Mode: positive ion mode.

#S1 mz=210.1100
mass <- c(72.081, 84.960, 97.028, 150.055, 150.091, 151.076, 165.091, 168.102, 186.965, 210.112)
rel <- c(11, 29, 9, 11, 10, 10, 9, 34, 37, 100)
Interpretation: Small ions: 168.102 C9H14NO2+, 72.081 C4H10N+. Formula: undetermined. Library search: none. RT = 2.3 min

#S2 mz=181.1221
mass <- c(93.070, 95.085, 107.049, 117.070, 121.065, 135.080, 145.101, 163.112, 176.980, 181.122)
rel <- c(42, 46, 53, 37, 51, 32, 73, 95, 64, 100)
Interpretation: C11H17O2+; most likely C11H16O2 as [M+H]+. No structure assigned. RT = 2.4 min.
Assigned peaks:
- 93.070 C7H9+ (loss of C4H8O2)
- 95.085 C7H11+ (loss of C4H6O2)
- 107.049 C7H7O+ (loss of C4H10O)
- 117.070 C9H9+ (loss of C2H8O2)
- 121.065 C8H9O+ (loss of C3H8O)
- 135.080 C9H11O+ (loss of C2H6O)
- 145.101 C11H13+ (loss of 2 H2O)
- 163.112 C11H15O+ (loss of H2O)
- 181.122 C11H17O2+ (precursor)

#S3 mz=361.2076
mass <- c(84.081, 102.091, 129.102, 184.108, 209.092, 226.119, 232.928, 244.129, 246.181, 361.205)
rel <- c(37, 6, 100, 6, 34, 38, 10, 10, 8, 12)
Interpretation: [M+H]+ of C15H28N4O6; a weak lead is Asp-Lys-Val, CC(C)C(NC(=O)C(CCCCN)NC(=O)C(N)CC(=O)O)C(=O)O or something close to it. RT = 1.2 min.
Assigned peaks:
- 84.081 C5H10N+
- 102.091 C5H12NO+
- 129.102 C6H13N2O+
- 184.108 C8H14N3O2+
- 226.119 C10H16N3O3+
- 244.129 C10H18N3O4+
- 246.181 C11H24N3O3+
- 361.205 C15H29N4O6+ (precursor)
Possible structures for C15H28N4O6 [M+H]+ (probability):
- Asp-Lys-Val, CC(C)C(NC(=O)C(CCCCN)NC(=O)C(N)CC(=O)O)C(=O)O: 0.58
- Lys-Asp-Val, CC(C)C(NC(=O)C(CC(=O)O)NC(=O)C(N)CCCCN)C(=O)O: 0.03
- not listed: 0.39

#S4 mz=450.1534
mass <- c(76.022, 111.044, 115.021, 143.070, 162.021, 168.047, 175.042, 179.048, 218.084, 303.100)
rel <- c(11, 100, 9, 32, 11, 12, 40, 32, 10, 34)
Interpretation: Small ions: 143.070 C7H11O3+, 111.044 C6H7O2+. Candidate ion formulas, none certain: C17H28N3O9S+, score 0.30. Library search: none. RT = 1.2 min

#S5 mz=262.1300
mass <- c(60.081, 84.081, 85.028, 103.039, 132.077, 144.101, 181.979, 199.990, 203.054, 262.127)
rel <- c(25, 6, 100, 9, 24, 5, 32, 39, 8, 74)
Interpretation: Small ions: 144.101 C7H14NO2+, 103.039 C4H7O3+, 85.028 C4H5O2+, 84.081 C5H10N+, 60.081 C3H10N+. Often a marker: 85.028 (the acylcarnitine marker); isomers are possible. Formula: undetermined. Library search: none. RT = 0.3 min

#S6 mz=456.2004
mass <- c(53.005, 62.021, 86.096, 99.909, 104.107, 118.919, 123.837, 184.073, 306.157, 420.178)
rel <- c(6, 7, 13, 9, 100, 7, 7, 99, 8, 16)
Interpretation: Candidate ion formulas, none certain: C25H30NO7+, score 0.81. Assuming C25H30NO7+: fragments: 420.178 C25H26NO5+, 104.107 C5H14NO+, 86.096 C5H12N+. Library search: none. RT = 0.6 min

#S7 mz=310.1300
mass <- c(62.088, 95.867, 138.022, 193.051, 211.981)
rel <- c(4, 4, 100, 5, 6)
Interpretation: Formula: undetermined. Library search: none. RT = 2.1 min

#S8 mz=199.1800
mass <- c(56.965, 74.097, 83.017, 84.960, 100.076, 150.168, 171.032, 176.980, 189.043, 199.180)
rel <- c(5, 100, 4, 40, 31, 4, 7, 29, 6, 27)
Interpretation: Best ion formula, uncertain: C11H23N2O+. The call may need more than this one scan. RT = 1.0 min.
Assigned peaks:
- 74.097 C4H12N+
- 100.076 C5H10NO+ (loss of C6H13N)
- 199.180 C11H23N2O+ (precursor)
Possible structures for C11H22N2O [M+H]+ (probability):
- 3-cyclohexyl-1,1-diethylurea, CCN(CC)C(=O)NC1CCCCC1: 0.15
- not listed: 0.85

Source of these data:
Species: Mus musculus
Mass spectrometer: Q Exactive
Preparation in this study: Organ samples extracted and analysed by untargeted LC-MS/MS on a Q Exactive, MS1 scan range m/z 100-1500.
Sex: female
Data set: ABX 3D Mouse Plates 22-28
